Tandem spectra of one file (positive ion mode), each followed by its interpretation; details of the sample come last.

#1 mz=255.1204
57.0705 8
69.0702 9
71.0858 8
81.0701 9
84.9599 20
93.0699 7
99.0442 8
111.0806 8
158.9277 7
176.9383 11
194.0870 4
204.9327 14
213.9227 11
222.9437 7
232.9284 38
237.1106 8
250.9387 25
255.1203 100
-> Ion formula probably C11H20NaO5+. Much of the strong signal is not assigned to this ion. Retention 1.3 min.

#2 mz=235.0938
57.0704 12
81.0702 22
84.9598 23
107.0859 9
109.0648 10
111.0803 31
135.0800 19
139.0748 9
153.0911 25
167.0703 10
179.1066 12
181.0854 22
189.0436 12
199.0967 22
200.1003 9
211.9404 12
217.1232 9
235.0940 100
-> Ion formula probably C11H16NaO4+. Retention 1.4 min.
Peak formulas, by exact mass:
- 57.0704: C4H9+
- 81.0702: C6H9+
- 107.0859: C8H11+
- 109.0648: C7H9O+
- 111.0803: C7H11O+
- 139.0748: C8H11O2+ loss of C3H5NaO2
- 153.0911: C9H13O2+ loss of C2H3NaO2
- 167.0703: C9H11O3+ loss of C2H5NaO
- 181.0854: C10H13O3+ loss of CH3NaO
- 199.0967: C10H15O4+ loss of CHNa
- 235.0940: precursor

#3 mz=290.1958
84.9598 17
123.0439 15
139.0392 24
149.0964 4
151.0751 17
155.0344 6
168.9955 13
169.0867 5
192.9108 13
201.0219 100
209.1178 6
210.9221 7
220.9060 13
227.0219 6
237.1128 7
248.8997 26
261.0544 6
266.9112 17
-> Ion formula probably C14H28NO5+. The call may need more than this one scan. Much of the strong signal is not assigned to this ion. Retention 1.1 min.

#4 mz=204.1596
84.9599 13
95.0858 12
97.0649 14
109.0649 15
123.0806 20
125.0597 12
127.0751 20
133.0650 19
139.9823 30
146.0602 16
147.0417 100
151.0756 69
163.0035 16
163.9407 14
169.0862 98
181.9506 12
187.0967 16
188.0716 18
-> C10H22NO3+; most likely C10H18O3 as [M+NH4]+. No structure assigned. Much of the strong signal is not assigned to this ion. Retention 1.3 min.

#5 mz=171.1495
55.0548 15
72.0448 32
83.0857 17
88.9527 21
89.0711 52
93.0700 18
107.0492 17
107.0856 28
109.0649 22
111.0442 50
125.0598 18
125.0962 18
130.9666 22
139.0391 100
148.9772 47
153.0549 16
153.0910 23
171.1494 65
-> Ion formula probably C9H19N2O+. Much of the strong signal is not assigned to this ion. Retention 1.1 min.

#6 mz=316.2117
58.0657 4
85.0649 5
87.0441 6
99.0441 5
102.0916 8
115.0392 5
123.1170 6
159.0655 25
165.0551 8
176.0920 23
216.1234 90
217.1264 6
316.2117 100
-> Tentatively COC(=O)CCC(=O)OCCN1C(C)(C)CC(O)CC1(C)C (C16H29NO5, [M+H]+). Retention 1.5 min.
Ranked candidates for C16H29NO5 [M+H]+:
- COC(=O)CCC(=O)OCCN1C(C)(C)CC(O)CC1(C)C 65%
- C=C(CC(=O)OC)OOCCN1C(C)(C)CC(O)CC1(C)C 6%
- COC(=O)CCC(=O)OCCN1C(C)(C)CCC(O)C1(C)C 3%
- something else 26%
Peak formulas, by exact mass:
- 58.0657: C3H8N+
- 85.0649: C5H9O+
- 87.0441: C4H7O2+
- 99.0441: C5H7O2+
- 102.0916: C5H12NO+
- 115.0392: C5H7O3+
- 123.1170: C9H15+
- 159.0655: C7H11O4+
- 165.0551: C9H9O3+
- 176.0920: C7H14NO4+
- 216.1234: C10H18NO4+
- 316.2117: precursor

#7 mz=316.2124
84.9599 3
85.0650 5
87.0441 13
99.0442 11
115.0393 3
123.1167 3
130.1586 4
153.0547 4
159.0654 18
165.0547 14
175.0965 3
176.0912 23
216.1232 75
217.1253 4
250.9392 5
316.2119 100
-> Tentatively COC(=O)CCC(=O)OCCN1C(C)(C)CC(O)CC1(C)C (C16H29NO5, [M+H]+). Retention 1.3 min.
Ranked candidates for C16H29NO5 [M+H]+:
- COC(=O)CCC(=O)OCCN1C(C)(C)CC(O)CC1(C)C 61%
- C=C(CC(=O)OC)OOCCN1C(C)(C)CC(O)CC1(C)C 6%
- COC(=O)CCC(=O)OCCN1C(C)(C)CCC(O)C1(C)C 3%
- something else 30%
Peak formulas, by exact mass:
- 85.0650: C5H9O+
- 87.0441: C4H7O2+
- 99.0442: C5H7O2+
- 115.0393: C5H7O3+
- 123.1167: C9H15+
- 130.1586: C8H20N+
- 153.0547: C8H9O3+
- 159.0654: C7H11O4+
- 165.0547: C9H9O3+
- 175.0965: C8H15O4+
- 176.0912: C7H14NO4+
- 216.1232: C10H18NO4+
- 316.2119: precursor

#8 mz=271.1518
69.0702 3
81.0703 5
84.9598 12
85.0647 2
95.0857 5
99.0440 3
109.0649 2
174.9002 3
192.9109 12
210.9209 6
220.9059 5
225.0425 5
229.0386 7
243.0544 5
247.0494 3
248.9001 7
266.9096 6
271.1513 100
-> Ion formula probably C12H24NaO5+. Retention 1.3 min.

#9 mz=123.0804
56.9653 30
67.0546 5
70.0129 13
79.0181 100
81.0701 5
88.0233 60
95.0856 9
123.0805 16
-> C8H11O+; most likely C8H10O as [M+H]+. No structure assigned. Retention 1.6 min.

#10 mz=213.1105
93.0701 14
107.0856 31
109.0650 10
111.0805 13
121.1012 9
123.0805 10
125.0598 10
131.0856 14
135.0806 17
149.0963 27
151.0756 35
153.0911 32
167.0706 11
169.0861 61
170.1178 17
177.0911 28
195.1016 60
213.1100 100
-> Ion formula probably C9H18NaO4+. The call may need more than this one scan. Retention 1.3 min.

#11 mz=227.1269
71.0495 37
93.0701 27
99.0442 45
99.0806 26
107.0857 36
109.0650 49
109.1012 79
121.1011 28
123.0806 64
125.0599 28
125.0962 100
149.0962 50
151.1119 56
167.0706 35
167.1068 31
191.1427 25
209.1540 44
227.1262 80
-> Precursor loses C2H4O2 to 167.1068. Formula candidates: C12H19O4+ (score 0.86, explains 91%). If C12H19O4+: fragments: 167.1068 C10H15O2+, 167.0706 C9H11O3+, 151.1119 C10H15O+, 149.0962 C10H13O+, 125.0599 C7H9O2+, 109.1012 C8H13+, 109.0650 C7H9O+, 107.0857 C8H11+, 99.0806 C6H11O+, 99.0442 C5H7O2+, 93.0701 C7H9+, 71.0495 C4H7O+. Retention 1.5 min.

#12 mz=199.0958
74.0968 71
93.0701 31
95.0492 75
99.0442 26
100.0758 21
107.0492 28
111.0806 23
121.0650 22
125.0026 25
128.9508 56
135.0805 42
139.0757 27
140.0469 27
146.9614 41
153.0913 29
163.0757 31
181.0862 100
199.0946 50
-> Precursor loses H2O to 181.0862, 2 H2O to 163.0757, CH2O2 to 153.0913, C2H4O2 to 139.0757. Fragments with one fitting formula: 93.0701 C7H9+. Retention 1.3 min.

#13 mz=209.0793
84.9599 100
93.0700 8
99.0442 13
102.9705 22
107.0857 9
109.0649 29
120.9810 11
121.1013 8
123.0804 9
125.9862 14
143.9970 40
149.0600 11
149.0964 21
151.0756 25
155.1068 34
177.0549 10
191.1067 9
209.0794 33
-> The ion is C9H14NaO4+. This ion alone may not settle the call. Much of the strong signal is not assigned to this ion. Retention 1.3 min.

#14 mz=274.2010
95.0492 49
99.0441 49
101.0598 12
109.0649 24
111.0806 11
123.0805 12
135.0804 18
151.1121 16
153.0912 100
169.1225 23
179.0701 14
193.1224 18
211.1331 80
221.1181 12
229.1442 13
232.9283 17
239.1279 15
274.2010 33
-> The ion is C14H28NO4+. This scan alone may not settle the call. Retention 1.8 min.
Peak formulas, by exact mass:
- 95.0492: C6H7O+
- 99.0441: C5H7O2+
- 101.0598: C5H9O2+
- 109.0649: C7H9O+
- 111.0806: C7H11O+
- 169.1225: C10H17O2+
- 193.1224: C12H17O2+ loss of C2H11NO2
- 211.1331: C12H19O3+ loss of C2H9NO
- 229.1442: C12H21O4+ loss of C2H7N
- 274.2010: precursor

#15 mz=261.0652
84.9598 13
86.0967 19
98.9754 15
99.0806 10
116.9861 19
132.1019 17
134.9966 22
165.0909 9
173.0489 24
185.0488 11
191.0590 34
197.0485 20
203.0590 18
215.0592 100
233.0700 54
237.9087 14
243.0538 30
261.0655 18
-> Reads as metal adduct ion. Retention 1.1 min.

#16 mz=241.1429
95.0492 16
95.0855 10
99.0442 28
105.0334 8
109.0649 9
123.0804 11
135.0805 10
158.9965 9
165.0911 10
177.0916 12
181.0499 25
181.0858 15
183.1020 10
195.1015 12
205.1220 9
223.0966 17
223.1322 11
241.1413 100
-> Precursor loses H2O to 223.1322, 2 H2O to 205.1220, C2H6O to 195.1015, C6H10O4 to 95.0855. Fragments with one fitting formula: 95.0855 C7H11+. Retention 1.6 min.

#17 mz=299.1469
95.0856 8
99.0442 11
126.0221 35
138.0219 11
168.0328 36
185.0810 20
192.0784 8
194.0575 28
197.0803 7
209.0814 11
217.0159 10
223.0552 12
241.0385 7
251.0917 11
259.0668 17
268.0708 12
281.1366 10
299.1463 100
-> Ion formula probably C13H24NaO6+. Much of the strong signal is not assigned to this ion. Retention 1.9 min.

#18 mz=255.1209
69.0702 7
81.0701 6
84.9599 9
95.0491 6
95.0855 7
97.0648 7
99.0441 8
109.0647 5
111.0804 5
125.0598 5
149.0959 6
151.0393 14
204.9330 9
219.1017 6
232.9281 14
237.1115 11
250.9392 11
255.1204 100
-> C11H20NaO5+; most likely C11H20O5 as [M+Na]+. No structure assigned. Retention 1.5 min.
Peak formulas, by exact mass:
- 69.0702: C5H9+
- 81.0701: C6H9+
- 95.0491: C6H7O+
- 95.0855: C7H11+
- 97.0648: C6H9O+
- 99.0441: C5H7O2+
- 109.0647: C7H9O+
- 111.0804: C7H11O+
- 125.0598: C7H9O2+
- 149.0959: C10H13O+
- 255.1204: precursor

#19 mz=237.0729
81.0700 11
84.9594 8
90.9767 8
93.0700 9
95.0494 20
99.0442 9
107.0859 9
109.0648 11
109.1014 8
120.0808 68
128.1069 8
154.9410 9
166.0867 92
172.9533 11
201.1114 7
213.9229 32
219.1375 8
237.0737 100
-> Fragments with one fitting formula: 109.1014 C8H13+, 107.0859 C8H11+, 99.0442 C5H7O2+, 95.0494 C6H7O+, 93.0700 C7H9+, 81.0700 C6H9+. Retention 1.2 min.

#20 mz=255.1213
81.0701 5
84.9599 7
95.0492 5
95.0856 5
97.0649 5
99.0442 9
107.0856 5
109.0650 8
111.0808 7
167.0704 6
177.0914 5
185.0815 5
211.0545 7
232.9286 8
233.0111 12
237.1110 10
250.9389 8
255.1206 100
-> C11H20NaO5+; most likely C11H20O5 as [M+Na]+. No structure assigned. This scan alone may not settle the call. Retention 1.7 min.
Peak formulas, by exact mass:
- 81.0701: C6H9+
- 95.0492: C6H7O+
- 95.0856: C7H11+
- 97.0649: C6H9O+
- 99.0442: C5H7O2+
- 107.0856: C8H11+
- 109.0650: C7H9O+
- 111.0808: C7H11O+
- 167.0704: C9H11O3+ loss of C2H9NaO2
- 177.0914: C11H13O2+ loss of H7NaO3
- 185.0815: C9H13O4+ loss of C2H7NaO
- 237.1110: C11H18NaO4+ loss of H2O
- 255.1206: precursor

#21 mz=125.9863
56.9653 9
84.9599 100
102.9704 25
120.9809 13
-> Likely calcium adduct ion: CaC3H4NO2+. Retention 1.2 min.

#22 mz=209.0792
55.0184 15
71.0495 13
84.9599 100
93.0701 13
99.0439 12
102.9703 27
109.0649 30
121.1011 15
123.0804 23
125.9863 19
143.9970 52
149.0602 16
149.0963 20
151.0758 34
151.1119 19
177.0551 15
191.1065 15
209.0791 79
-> The ion is C9H14NaO4+. This ion alone may not settle the call. Retention 1.2 min.

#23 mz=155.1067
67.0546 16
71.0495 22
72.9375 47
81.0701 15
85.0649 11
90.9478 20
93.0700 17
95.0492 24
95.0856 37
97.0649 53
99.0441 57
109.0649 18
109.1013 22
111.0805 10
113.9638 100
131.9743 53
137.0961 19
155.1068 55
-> C9H15O2+; most likely C9H14O2 as [M+H]+. No structure assigned. Retention 1.5 min.
Peak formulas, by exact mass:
- 67.0546: C5H7+ loss of C4H8O2
- 71.0495: C4H7O+ loss of C5H8O
- 81.0701: C6H9+ loss of C3H6O2
- 85.0649: C5H9O+ loss of C4H6O
- 93.0700: C7H9+ loss of C2H6O2
- 95.0492: C6H7O+ loss of C3H8O
- 95.0856: C7H11+ loss of C2H4O2
- 97.0649: C6H9O+ loss of C3H6O
- 99.0441: C5H7O2+ loss of C4H8
- 109.0649: C7H9O+ loss of C2H6O
- 109.1013: C8H13+ loss of CH2O2
- 111.0805: C7H11O+ loss of C2H4O
- 137.0961: C9H13O+ loss of H2O
- 155.1068: precursor

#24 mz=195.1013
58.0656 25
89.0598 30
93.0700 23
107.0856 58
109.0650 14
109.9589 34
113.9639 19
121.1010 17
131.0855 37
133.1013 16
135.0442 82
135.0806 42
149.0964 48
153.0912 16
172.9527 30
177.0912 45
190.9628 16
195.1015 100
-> C11H15O3+; most likely C11H14O3 as [M+H]+. No structure assigned. Retention 1.2 min.
Peak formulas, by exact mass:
- 93.0700: C7H9+
- 107.0856: C8H11+ loss of C3H4O3
- 109.0650: C7H9O+ loss of C4H6O2
- 131.0855: C10H11+ loss of CH2O2 + H2O
- 135.0442: C8H7O2+ loss of C3H8O
- 149.0964: C10H13O+ loss of CH2O2
- 153.0912: C9H13O2+ loss of C2H2O
- 177.0912: C11H13O2+ loss of H2O
- 195.1015: precursor

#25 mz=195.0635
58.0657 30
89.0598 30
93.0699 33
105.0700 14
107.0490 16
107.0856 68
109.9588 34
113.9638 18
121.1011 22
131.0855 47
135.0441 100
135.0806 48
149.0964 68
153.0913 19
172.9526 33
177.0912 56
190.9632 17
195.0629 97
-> Ion formula probably C8H12NaO4+. This scan alone may not settle the call. Retention 1.2 min.

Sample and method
Organism or sample type: Homo sapiens
Acquired on: Q Exactive
Method: C18 positive ESI, Q Exactive
Extract: ethanol-water (9:1)
Material: vagina
Clinical group: healthy
Dataset: Amerindians UrbanizationGradient
Tags: feces, urine, skin, urban
MassIVE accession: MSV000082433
